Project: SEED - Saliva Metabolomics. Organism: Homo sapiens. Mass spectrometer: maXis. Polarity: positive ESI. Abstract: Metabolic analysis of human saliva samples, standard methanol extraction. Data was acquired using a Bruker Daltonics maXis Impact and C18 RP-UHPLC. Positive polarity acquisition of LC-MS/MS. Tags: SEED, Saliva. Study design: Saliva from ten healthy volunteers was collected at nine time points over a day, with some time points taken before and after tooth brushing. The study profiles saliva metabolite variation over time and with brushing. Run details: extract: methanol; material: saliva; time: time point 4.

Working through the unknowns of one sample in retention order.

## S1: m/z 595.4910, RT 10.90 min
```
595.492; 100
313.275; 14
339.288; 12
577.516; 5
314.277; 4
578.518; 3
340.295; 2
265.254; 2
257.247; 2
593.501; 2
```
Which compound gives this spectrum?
Ion formula probably C36H67O6+. The call may need more than this one scan. (p = 0.60).
Annotated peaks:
m/z 257.247 C16H33O2+
m/z 265.254 C18H33O+
m/z 313.275 C19H37O3+
m/z 339.288 C21H39O3+
m/z 595.492 C36H67O6+ (precursor)

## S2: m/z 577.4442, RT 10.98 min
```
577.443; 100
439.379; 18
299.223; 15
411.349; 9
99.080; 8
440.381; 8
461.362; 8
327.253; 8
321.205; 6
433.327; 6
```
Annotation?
Ion formula probably C33H62NaO6+.
Annotated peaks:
m/z 99.080 C6H11O+
m/z 299.223 C17H31O4+
m/z 321.205 C17H30NaO4+
m/z 411.349 C25H47O4+
m/z 433.327 C25H46NaO4+
m/z 461.362 C27H50NaO4+
m/z 577.443 C33H62NaO6+ (precursor)

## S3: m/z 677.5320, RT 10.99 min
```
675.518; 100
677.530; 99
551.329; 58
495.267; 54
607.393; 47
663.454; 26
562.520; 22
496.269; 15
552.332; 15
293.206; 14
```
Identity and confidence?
Ion formula probably C39H74NaO7+.
